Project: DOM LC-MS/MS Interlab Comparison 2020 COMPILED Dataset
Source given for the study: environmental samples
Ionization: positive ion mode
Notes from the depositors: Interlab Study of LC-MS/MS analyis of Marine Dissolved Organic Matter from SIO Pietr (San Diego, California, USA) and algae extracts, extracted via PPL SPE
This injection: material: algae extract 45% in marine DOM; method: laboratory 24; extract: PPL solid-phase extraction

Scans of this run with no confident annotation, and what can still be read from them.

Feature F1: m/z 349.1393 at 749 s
major (>40%)	124.076 [C7H10NO+] 156.102 [C8H14NO2+]
moderate (10-40%)	349.140 [C17H21N2O6+ precursor]
minor (<10%)	215.107 [C14H15O2+] 243.101 [C15H15O3+] 285.112 289.104 303.121 331.119 331.155
Interpretation: Likely formula C17H20N2O6 ([M+H]+, ion C17H21N2O6+). This scan alone may not settle the call. Estimated probability 0.81.

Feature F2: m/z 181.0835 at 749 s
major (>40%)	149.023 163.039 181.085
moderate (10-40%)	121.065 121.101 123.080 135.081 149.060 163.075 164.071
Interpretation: Ion formula probably C8H14NaO3+. The call may need more than this one scan. Some main peaks are unassigned, so the spectrum may be mixed.

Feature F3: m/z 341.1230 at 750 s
major (>40%)	217.086 [C13H13O3+] 231.102 [C14H15O3+] 235.097 [C13H15O4+] 245.081 [C14H13O4+ (C2H8O4 lost)] 245.117 [C15H17O3+ (CH4O5 lost)] 249.112 [C14H17O4+ (C2H4O4 lost)] 263.092 [C14H15O5+ (C2H6O3 lost)] 277.107 [C15H17O5+ (CH2O2 + H2O lost)] 295.118 [C15H19O6+ (CH2O2 lost)] 323.112
Interpretation: Likely formula C16H20O8 ([M+H]+, ion C16H21O8+). Estimated probability 0.86.

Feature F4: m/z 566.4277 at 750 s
major (>40%)	566.428 [C30H56N5O5+ precursor]
moderate (10-40%)	114.091 [C6H12NO+] 209.165 [C12H21N2O+] 322.249 [C18H32N3O2+] 435.333 [C24H43N4O3+] 548.417 [C30H54N5O4+ (H2O lost)]
minor (<10%)	226.191 [C12H24N3O+] 228.160 [C12H22NO3+] 339.276 [C18H35N4O2+] 341.244 [C18H33N2O4+]
Interpretation: [M+H]+ of C30H55N5O5; best candidate, uncertain: O=C1CCCCCNC(=O)CCCCCNC(=O)CCCCCNC(=O)CCCCCNC(=O)CCCCCN1. Estimated probability 0.58.
Possible structures for C30H55N5O5 [M+H]+ (probability): O=C1CCCCCNC(=O)CCCCCNC(=O)CCCCCNC(=O)CCCCCNC(=O)CCCCCN1, p=0.58; something else, p=0.42

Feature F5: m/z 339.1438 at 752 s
major (>40%)	111.081 [C7H11O+] 196.097 215.107 [C14H15O2+] 243.102 [C15H15O3+ (C2H8O4 lost)] 261.112 [C15H17O4+ (C2H6O3 lost)] 275.128 [C16H19O4+ (CH2O2 + H2O lost)] 303.122 [C17H19O5+ (2 H2O lost)] 307.132 321.131 339.143 [C17H23O7+ precursor]
Interpretation: Likely formula C17H22O7 ([M+H]+, ion C17H23O7+). Estimated probability 0.94.

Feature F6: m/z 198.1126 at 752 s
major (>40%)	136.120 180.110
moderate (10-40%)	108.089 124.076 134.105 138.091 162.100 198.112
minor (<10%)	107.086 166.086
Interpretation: Mass differences fit C2H4O2 to 138.091. Fragments with one fitting formula: 166.086 C9H12NO2+, 138.091 C8H12NO+, 124.076 C7H10NO+, 107.086 C8H11+.

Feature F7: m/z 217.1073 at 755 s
major (>40%)	111.044 [C6H7O2+] 111.117 [C8H15+] 153.055 [C8H9O3+ (C2H8O2 lost)] 155.070 [C8H11O3+ (C2H6O2 lost)] 173.081 [C8H13O4+ (C2H4O lost)] 217.107 [C10H17O5+ precursor]
moderate (10-40%)	69.070 [C5H9+] 139.076 [C8H11O2+ (C2H6O3 lost)] 185.081 [C9H13O4+ (CH4O lost)] 198.950
Interpretation: Ion formula probably C10H17O5+. Estimated probability 0.57.

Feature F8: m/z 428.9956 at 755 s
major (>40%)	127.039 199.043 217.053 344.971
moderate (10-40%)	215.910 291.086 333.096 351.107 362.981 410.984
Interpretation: Mass differences fit H2O to 410.984. Fragments with one fitting formula: 127.039 C6H7O3+.

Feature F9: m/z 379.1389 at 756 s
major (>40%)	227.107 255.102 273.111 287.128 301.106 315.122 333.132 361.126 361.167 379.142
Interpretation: No annotation.

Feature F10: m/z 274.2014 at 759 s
major (>40%)	193.123 [C12H17O2+ (C2H11NO2 lost)] 198.149 [C11H20NO2+ (C3H8O2 lost)] 210.149 [C12H20NO2+ (C2H8O2 lost)] 211.133 [C12H19O3+ (C2H9NO lost)] 221.118 239.128 242.175 [C13H24NO3+ (CH4O lost)] 257.139
moderate (10-40%)	113.060 [C6H9O2+] 225.149 [C13H21O3+ (CH7NO lost)]
Interpretation: Likely formula C14H27NO4 ([M+H]+, ion C14H28NO4+). Estimated probability 0.84.

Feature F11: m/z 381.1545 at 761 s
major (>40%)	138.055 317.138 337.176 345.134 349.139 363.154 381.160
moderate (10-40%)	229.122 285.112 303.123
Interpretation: Mass differences fit 2 H2O to 345.134, CH2O2 + H2O to 317.138. Fragments with one fitting formula: 138.055 C7H8NO2+.

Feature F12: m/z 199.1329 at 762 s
major (>40%)	149.096 [C10H13O+ (CH6O2 lost)] 167.070 167.107 [C10H15O2+ (CH4O lost)]
moderate (10-40%)	93.070 [C7H9+] 107.086 [C8H11+ (C3H8O3 lost)] 121.101 [C9H13+ (C2H6O3 lost)] 125.060 [C7H9O2+ (C4H10O lost)] 125.079 125.096 [C8H13O+ (C3H6O2 lost)] 139.075 [C8H11O2+ (C3H8O lost)]
Interpretation: Likely formula C11H18O3 ([M+H]+, ion C11H19O3+). Estimated probability 0.77.

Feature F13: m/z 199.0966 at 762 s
major (>40%)	149.096 167.070 [C9H11O3+ (CH4O lost)] 167.107
moderate (10-40%)	93.070 [C7H9+] 107.086 [C8H11+ (C2H4O4 lost)] 121.101 [C9H13+ (CH2O4 lost)] 125.060 [C7H9O2+ (C3H6O2 lost)] 125.096 [C8H13O+ (C2H2O3 lost)] 139.076 [C8H11O2+ (C2H4O2 lost)] 149.060 [C9H9O2+ (CH6O2 lost)]
Interpretation: Ion formula C10H15O4+; adduct and structure open. Estimated probability 1.00.

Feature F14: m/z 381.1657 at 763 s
major (>40%)	138.055 [C7H8NO2+] 337.176 [C17H25N2O5+ (CO2 lost)] 363.154 381.164 [C18H25N2O7+ precursor]
moderate (10-40%)	257.117 [C16H17O3+] 285.112 [C17H17O4+ (CH8N2O3 lost)] 303.123 [C17H19O5+ (CH6N2O2 lost)] 317.137 345.133 349.139 [C17H21N2O6+ (CH4O lost)]
Interpretation: Ion formula probably C18H25N2O7+. Estimated probability 0.75.

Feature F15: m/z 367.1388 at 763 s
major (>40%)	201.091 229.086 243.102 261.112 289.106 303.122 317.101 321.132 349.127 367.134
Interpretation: Mass differences fit CH2O2 + H2O to 303.122.

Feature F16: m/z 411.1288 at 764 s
major (>40%)	269.117 [C17H17O3+] 273.112 [C16H17O4+] 315.123 [C18H19O5+ (CH4O5 lost)] 333.096 [C17H17O7+ (C2H6O3 lost)] 333.131 347.148 361.127 375.144 393.117 [C19H21O9+ (H2O lost)] 393.154
Interpretation: Likely formula C19H22O10 ([M+H]+, ion C19H23O10+). Estimated probability 0.85.

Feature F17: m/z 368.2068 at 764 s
major (>40%)	308.186 [C17H26NO4+ (C2H4O2 lost)] 368.207 [C19H30NO6+ precursor]
moderate (10-40%)	102.055 [C4H8NO2+] 262.107 318.097 336.108 336.143
minor (<10%)	95.086 [C7H11+] 308.112 350.124
Interpretation: Likely formula C19H29NO6 ([M+H]+, ion C19H30NO6+). Estimated probability 0.86.

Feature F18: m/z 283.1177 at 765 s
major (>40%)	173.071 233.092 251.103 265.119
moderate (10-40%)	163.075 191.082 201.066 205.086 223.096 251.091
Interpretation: Likely calcium adduct ion: CaC8H23N2O6+. Estimated probability 0.68.

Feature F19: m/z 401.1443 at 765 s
major (>40%)	117.055 [C5H9O3+] 190.159 217.087 [C13H13O3+] 245.081 259.097 [C15H15O4+] 263.092 [C14H15O5+] 277.107 [C15H17O5+] 305.102 [C16H17O6+ (C2H8O4 lost)] 323.112 351.107
Interpretation: Likely formula C18H24O10 ([M+H]+, ion C18H25O10+). Estimated probability 0.85.

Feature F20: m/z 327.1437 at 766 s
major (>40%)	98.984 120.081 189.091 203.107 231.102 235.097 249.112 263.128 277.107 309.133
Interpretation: Mass differences fit H2O to 309.133, CH2O2 + H2O to 263.128. Fragments with one fitting formula: 120.081 C8H10N+. Commonly read as 120.081 (phenylalanine immonium), though other structures fit.

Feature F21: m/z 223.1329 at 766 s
major (>40%)	149.023 177.055 205.123 [C13H17O2+ (H2O lost)] 223.133 [C13H19O3+ precursor]
moderate (10-40%)	123.080 [C8H11O+] 137.096 [C9H13O+ (C4H6O2 lost)] 163.075 [C10H11O2+ (C3H8O lost)] 163.112 [C11H15O+ (C2H4O2 lost)] 177.091 [C11H13O2+ (C2H6O lost)] 177.128 [C12H17O+ (CH2O2 lost)]
Interpretation: Likely formula C13H18O3 ([M+H]+, ion C13H19O3+). Estimated probability 0.76.

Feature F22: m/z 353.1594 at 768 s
major (>40%)	229.086 247.097 [C14H15O4+] 261.112 [C15H17O4+ (C3H8O3 lost)] 275.091 [C15H15O5+ (C3H10O2 lost)] 275.127 289.144 [C17H21O4+ (CH2O2 + H2O lost)] 307.117 [C16H19O6+ (C2H6O lost)] 317.138 [C18H21O5+ (2 H2O lost)] 335.112 335.147
Interpretation: Likely formula C18H24O7 ([M+H]+, ion C18H25O7+). Estimated probability 0.94.

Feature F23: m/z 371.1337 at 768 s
major (>40%)	91.057 285.010 293.102 [C15H17O6+ (C2H6O3 lost)] 321.097 [C16H17O7+ (CH6O2 lost)] 355.070
moderate (10-40%)	233.081 [C13H13O4+] 247.097 [C14H15O4+] 275.092 [C15H15O5+ (C2H8O4 lost)] 275.128 [C16H19O4+ (CH4O5 lost)] 353.123 [C17H21O8+ (H2O lost)]
Interpretation: Likely formula C17H22O9 ([M+H]+, ion C17H23O9+). Estimated probability 0.90.
Possible structures for C17H22O9 [M+H]+ (probability): CC(=O)OC1CC(C)C23CC(OC(=O)C2O)C2(O)C(=O)OCC2(C)C13O, p=0.14; something else, p=0.86

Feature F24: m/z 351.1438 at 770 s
major (>40%)	227.107 [C15H15O2+] 245.117 [C15H17O3+] 273.112 [C16H17O4+ (C2H6O3 lost)] 287.128 [C17H19O4+ (CH2O2 + H2O lost)] 305.138 315.123 [C18H19O5+ (2 H2O lost)] 333.131 351.144 [C18H23O7+ precursor]
moderate (10-40%)	245.081 [C14H13O4+] 291.120
Interpretation: Likely formula C18H22O7 ([M+H]+, ion C18H23O7+). Estimated probability 0.93.

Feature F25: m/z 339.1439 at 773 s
major (>40%)	215.107 [C14H15O2+] 219.102 [C13H15O3+] 233.118 [C14H17O3+] 261.112 [C15H17O4+ (C2H6O3 lost)] 275.128 [C16H19O4+ (CH2O2 + H2O lost)] 279.123 [C15H19O5+ (C2H4O2 lost)] 289.106 293.138 [C16H21O5+ (CH2O2 lost)] 321.132 339.145 [C17H23O7+ precursor]
Interpretation: Likely formula C17H22O7 ([M+H]+, ion C17H23O7+). Estimated probability 0.98.

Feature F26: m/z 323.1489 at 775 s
major (>40%)	203.107 [C13H15O2+] 217.086 [C13H13O3+] 217.123 [C14H17O2+] 245.081 [C14H13O4+ (C3H10O2 lost)] 245.117 [C15H17O3+ (C2H6O3 lost)] 259.133 [C16H19O3+ (CH2O2 + H2O lost)] 277.107 [C15H17O5+ (C2H6O lost)] 291.136 305.137 323.148 [C17H23O6+ precursor]
Interpretation: Likely formula C17H22O6 ([M+H]+, ion C17H23O6+). Estimated probability 0.81.

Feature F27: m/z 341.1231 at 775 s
major (>40%)	189.091 [C12H13O2+] 217.086 [C13H13O3+] 235.097 [C13H15O4+] 263.092 [C14H15O5+ (C2H6O3 lost)] 281.115 291.086 [C15H15O6+ (CH6O2 lost)] 323.112 [C16H19O7+ (H2O lost)]
moderate (10-40%)	249.112 [C14H17O4+ (C2H4O4 lost)] 277.107 [C15H17O5+ (CH2O2 + H2O lost)] 295.117 [C15H19O6+ (CH2O2 lost)]
Interpretation: Likely formula C16H20O8 ([M+H]+, ion C16H21O8+). Estimated probability 0.85.

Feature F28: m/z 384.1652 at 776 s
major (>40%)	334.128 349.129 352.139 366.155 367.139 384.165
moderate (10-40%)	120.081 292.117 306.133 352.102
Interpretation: Ion formula C18H26NO8+; adduct and structure open.

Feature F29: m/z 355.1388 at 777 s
major (>40%)	277.107 [C15H17O5+ (C2H6O3 lost)] 309.189 337.128 [C17H21O7+ (H2O lost)]
moderate (10-40%)	217.086 [C13H13O3+] 231.102 [C14H15O3+] 249.113 [C14H17O4+] 259.097 [C15H15O4+ (C2H8O4 lost)] 291.122 [C16H19O5+ (CH2O2 + H2O lost)] 305.101 323.111
Interpretation: Likely formula C17H22O8 ([M+H]+, ion C17H23O8+). Estimated probability 0.96.

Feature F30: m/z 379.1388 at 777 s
major (>40%)	227.107 [C15H15O2+] 273.112 [C16H17O4+] 287.127 301.106 [C17H17O5+ (C2H6O3 lost)] 315.121 315.158 333.133 [C18H21O6+ (CH2O2 lost)] 361.127 361.162 379.140 [C19H23O8+ precursor]
Interpretation: Ion formula C19H23O8+; adduct and structure open. Estimated probability 0.99.
